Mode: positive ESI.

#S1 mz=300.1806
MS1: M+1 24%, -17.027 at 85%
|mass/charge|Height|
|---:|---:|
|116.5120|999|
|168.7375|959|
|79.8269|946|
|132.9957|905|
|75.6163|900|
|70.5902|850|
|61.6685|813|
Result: Tentative composition C15H26NO5+. This scan alone may not settle the call. Some main peaks are unassigned, so the spectrum may be mixed. RT = 169 s Collision energy 30.

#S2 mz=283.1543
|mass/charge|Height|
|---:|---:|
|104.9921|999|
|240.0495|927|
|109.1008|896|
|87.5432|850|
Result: Tentative composition C15H23O5+. This scan alone may not settle the call. Some main peaks are unassigned, so the spectrum may be mixed. The spectrum may be mixed. RT = 169 s Collision energy 30.

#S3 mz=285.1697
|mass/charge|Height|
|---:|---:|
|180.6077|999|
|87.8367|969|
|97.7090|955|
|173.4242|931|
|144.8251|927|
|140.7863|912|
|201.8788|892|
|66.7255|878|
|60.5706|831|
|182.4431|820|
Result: Tentative composition C15H25O5+. This scan alone may not settle the call. Some main peaks are unassigned, so the spectrum may be mixed. The spectrum may be mixed. RT = 169 s Collision energy 30.

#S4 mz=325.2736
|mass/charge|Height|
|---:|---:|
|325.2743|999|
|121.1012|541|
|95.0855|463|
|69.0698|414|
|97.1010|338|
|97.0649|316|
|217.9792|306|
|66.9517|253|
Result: Tentative composition C20H37O3+. The spectrum may be mixed. RT = 170 s Collision energy 30.
Peaks: 69.0698 C5H9+; 95.0855 C7H11+; 97.0649 C6H9O+; 97.1010 C7H13+; 121.1012 C9H13+; 325.2743 C20H37O3+ (precursor)

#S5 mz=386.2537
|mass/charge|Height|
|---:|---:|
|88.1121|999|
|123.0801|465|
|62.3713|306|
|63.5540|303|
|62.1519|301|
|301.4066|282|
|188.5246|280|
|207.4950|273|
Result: Tentative composition C20H36NO6+. The spectrum may be mixed. RT = 171 s Collision energy 30.

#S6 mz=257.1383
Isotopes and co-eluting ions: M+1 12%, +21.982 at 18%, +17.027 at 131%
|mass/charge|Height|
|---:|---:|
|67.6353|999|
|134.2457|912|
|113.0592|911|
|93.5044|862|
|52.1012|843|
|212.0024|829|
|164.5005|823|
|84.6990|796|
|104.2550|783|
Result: The ion is C13H21O5+. This ion alone may not settle the call. Some main peaks are unassigned, so the spectrum may be mixed. RT = 171 s Collision energy 30.

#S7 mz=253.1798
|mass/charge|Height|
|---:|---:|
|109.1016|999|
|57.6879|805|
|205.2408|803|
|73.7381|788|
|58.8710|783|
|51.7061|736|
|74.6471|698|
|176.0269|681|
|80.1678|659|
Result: Tentative composition C15H25O3+. Some main peaks are unassigned, so the spectrum may be mixed. The spectrum may be mixed. RT = 171 s Collision energy 30.

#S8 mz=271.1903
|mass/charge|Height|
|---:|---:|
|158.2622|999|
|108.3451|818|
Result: Tentative composition C15H27O4+. This scan alone may not settle the call. Some main peaks are unassigned, so the spectrum may be mixed. The spectrum may be mixed. RT = 171 s Collision energy 30.

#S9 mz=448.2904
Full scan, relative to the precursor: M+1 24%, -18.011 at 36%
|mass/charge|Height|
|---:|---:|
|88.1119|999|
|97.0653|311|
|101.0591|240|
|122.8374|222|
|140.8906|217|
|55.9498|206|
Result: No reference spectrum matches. Formula: undetermined. By mass alone: 101.0591 C5H9O2+, 88.1119 C5H14N+. RT = 172 s Collision energy 30.

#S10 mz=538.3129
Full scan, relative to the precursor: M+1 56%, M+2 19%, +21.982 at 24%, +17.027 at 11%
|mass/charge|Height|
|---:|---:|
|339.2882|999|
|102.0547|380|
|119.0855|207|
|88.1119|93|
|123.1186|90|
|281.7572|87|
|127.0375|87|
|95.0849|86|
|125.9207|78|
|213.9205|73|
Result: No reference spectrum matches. Formula: undetermined. By mass alone: 119.0855 C9H11+, 102.0547 C4H8NO2+, 95.0849 C7H11+, 88.1119 C5H14N+. RT = 172 s Collision energy 30.

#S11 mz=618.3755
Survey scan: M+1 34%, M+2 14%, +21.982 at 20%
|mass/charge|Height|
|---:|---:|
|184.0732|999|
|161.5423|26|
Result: Tentative composition C31H57NO9P+. This ion alone may not settle the call. RT = 172 s Collision energy 30.
Peaks: 184.0732 C5H15NO4P+

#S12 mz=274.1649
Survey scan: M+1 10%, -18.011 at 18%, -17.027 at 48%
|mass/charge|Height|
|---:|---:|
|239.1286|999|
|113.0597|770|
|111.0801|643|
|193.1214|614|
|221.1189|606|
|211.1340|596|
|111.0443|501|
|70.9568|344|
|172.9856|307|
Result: The ion is C13H24NO5+. This scan alone may not settle the call. RT = 172 s Collision energy 30.

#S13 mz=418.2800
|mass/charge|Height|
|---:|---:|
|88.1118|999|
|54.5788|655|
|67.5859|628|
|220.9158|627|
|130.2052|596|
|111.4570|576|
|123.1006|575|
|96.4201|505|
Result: Tentative composition C21H40NO7+. This scan alone may not settle the call. Some main peaks are unassigned, so the spectrum may be mixed. The spectrum may be mixed. RT = 172 s Collision energy 30.

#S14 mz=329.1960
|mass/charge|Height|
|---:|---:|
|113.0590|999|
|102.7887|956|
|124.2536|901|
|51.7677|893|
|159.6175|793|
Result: Tentative composition C17H29O6+. This ion alone may not settle the call. Some main peaks are unassigned, so the spectrum may be mixed. The spectrum may be mixed. RT = 173 s Collision energy 30.

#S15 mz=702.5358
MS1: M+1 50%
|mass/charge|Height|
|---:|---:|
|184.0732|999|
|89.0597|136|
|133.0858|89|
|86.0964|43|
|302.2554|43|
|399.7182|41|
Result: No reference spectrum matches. Formula: undetermined. By mass alone: 133.0858 C6H13O3+, 89.0597 C4H9O2+. RT = 173 s Collision energy 30.

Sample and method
Sample origin: Caenorhabditis elegans
Instrument: Thermo Orbitrap ID-X Tribrid
Study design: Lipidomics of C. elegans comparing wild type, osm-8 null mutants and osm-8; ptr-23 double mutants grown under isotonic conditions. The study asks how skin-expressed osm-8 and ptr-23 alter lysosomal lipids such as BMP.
Genotype: osm-8(dr170) mutant
Time: day 1 adult
Medium: NGM plates with OP50, 51 mM NaCl
Material: whole worms (day 1 adults)
Method: positive mode lipidomics, C18
Project: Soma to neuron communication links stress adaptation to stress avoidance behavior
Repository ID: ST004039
